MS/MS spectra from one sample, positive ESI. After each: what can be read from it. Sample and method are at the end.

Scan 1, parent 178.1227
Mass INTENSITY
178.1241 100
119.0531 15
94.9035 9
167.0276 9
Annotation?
Best ion formula, uncertain: C11H16NO+. RT = 7.9 min

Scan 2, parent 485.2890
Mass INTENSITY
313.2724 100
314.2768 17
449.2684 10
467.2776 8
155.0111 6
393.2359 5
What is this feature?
The ion is C22H46O9P+. This scan alone may not settle the call. RT = 7.9 min

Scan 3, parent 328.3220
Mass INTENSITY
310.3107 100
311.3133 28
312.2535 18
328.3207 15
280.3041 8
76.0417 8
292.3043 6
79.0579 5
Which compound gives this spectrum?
C20H42NO2+; most likely C20H41NO2 as [M+H]+. No structure assigned. Confidence 0.81. RT = 7.9 min.
Fragment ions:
m/z 310.3107 C20H40NO+ (loss of H2O)
m/z 328.3207 C20H42NO2+ (precursor)
Structure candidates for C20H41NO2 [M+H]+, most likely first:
21% N,N-Dimethylsphingosine, CCCCCCCCCCCCCC=CC(O)C(CO)N(C)C
4% 6-(tetradecylamino)hexanoic acid, CCCCCCCCCCCCCCNCCCCCC(=O)O
4% NAE 18:0, CCCCCCCCCCCCCCCCCC(=O)NCCO
71% other

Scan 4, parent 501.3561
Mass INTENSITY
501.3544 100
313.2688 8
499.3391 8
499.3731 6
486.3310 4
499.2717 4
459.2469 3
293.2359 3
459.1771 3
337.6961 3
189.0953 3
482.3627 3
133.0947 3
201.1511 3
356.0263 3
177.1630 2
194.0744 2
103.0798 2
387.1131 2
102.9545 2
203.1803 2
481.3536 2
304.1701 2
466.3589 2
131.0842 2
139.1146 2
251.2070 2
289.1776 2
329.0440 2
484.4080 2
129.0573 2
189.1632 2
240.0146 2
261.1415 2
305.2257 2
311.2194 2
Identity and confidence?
Best ion formula, uncertain: C29H50NaO5+. This ion alone may not settle the call. RT = 7.9 min

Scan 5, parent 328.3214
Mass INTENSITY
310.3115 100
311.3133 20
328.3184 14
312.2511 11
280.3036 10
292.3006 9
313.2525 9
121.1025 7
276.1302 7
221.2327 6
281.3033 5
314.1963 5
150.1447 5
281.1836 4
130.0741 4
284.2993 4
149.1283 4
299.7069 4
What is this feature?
C20H42NO2+; most likely C20H41NO2 as [M+H]+. No structure assigned. Confidence 0.76. RT = 8.0 min.
Fragment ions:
m/z 121.1025 C9H13+
m/z 292.3006 C20H38N+ (loss of 2 H2O)
m/z 310.3115 C20H40NO+ (loss of H2O)

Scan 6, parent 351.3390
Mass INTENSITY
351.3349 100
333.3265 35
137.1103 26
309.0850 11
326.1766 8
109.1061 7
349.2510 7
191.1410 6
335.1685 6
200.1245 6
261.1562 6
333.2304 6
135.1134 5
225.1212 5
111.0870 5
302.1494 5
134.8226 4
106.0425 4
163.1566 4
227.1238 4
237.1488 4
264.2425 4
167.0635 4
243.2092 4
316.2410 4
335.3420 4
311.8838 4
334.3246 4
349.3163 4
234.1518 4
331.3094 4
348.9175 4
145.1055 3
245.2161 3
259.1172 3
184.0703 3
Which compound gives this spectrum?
Fragments with one fitting formula: 135.1134 C5H15N2O2+. RT = 8.0 min

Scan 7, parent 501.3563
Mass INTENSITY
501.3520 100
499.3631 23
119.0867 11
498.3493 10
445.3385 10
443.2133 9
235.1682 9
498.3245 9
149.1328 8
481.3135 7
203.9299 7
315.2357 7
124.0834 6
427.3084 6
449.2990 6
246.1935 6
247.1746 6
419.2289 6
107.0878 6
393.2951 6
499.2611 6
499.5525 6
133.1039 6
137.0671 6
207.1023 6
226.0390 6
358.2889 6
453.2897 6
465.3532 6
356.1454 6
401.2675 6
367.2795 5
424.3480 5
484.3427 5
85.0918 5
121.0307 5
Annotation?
Fragments with one fitting formula: 149.1328 C11H17+, 119.0867 C9H11+. RT = 8.0 min

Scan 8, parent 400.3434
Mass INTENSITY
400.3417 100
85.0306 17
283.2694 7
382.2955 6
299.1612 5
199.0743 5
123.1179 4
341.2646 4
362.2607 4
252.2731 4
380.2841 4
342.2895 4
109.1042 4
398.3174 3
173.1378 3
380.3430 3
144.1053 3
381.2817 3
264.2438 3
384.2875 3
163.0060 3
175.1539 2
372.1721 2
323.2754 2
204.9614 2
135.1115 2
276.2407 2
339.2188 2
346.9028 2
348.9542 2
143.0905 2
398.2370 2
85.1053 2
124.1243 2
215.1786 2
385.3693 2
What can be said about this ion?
Best ion formula, uncertain: C23H46NO4+. RT = 8.1 min

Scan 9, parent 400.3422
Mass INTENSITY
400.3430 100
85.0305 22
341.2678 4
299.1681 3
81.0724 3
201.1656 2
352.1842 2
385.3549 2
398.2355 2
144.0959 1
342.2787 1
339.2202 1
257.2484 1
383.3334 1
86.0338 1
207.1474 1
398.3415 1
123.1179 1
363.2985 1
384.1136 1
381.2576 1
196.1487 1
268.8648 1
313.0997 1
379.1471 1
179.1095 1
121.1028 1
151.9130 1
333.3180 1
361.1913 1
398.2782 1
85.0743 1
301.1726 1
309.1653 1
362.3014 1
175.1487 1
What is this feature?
The ion is C23H46NO4+. RT = 8.1 min

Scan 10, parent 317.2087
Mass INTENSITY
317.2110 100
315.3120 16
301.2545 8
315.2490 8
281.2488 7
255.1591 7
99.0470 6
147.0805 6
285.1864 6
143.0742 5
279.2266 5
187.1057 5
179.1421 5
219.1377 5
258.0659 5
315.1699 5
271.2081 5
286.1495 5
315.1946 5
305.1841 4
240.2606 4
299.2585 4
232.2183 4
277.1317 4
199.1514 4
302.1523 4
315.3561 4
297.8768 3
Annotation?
The ion is C18H30NaO3+. This ion alone may not settle the call. RT = 8.1 min

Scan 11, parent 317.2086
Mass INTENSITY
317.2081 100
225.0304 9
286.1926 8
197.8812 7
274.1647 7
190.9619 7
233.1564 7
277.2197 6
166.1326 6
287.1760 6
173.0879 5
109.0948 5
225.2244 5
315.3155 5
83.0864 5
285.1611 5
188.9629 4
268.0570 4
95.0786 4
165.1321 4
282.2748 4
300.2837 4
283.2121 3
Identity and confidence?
Best ion formula, uncertain: C18H30NaO3+. This ion alone may not settle the call. RT = 8.1 min

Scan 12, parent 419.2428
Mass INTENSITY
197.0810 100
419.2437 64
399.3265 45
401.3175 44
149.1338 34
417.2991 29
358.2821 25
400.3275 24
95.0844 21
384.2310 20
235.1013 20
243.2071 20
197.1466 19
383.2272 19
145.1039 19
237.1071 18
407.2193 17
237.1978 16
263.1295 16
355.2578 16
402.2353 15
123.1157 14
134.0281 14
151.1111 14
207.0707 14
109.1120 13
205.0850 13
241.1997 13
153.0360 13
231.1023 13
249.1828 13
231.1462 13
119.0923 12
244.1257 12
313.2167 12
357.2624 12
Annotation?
Best ion formula, uncertain: C24H35O6+. RT = 8.1 min

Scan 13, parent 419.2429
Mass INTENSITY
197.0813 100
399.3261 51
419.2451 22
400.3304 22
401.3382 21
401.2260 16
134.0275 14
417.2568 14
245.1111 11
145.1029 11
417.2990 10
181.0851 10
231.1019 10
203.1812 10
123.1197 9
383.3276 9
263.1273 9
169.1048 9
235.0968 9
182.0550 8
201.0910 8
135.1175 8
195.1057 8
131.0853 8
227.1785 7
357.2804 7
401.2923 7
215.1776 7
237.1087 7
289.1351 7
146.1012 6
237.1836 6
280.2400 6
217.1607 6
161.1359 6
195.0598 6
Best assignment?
Best ion formula, uncertain: C24H35O6+. RT = 8.1 min

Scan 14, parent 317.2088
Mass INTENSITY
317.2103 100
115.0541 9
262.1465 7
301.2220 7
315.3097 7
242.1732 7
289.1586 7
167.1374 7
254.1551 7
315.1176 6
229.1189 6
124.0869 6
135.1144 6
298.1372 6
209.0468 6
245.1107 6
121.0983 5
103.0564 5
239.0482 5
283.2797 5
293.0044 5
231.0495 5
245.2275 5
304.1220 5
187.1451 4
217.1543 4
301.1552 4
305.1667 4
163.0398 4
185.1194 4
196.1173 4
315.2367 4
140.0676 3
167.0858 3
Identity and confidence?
The ion is C18H30NaO3+. This ion alone may not settle the call. RT = 8.1 min

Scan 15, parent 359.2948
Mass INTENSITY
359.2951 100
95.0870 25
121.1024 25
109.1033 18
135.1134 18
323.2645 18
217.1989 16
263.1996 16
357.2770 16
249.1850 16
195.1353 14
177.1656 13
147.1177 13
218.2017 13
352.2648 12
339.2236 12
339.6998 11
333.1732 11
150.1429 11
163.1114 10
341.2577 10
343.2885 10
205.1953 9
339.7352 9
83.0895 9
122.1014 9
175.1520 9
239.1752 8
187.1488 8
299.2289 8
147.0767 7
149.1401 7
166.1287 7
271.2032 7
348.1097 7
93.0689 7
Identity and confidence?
Best ion formula, uncertain: C24H39O2+. RT = 8.1 min

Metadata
Source: Mus musculus
MS platform: maXis
Preparation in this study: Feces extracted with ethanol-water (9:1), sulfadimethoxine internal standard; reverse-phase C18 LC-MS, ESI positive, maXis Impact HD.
Time: 11 months
Strain: C57Bl/6
Genotype: Cd8a knockout
Treatment: high-fat diet
Material: feces
Health: Colon, NASH, obese, CD8KO
Extract: ethanol-water (9:1)
Method: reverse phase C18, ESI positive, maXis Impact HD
Antibiotics: none
Project: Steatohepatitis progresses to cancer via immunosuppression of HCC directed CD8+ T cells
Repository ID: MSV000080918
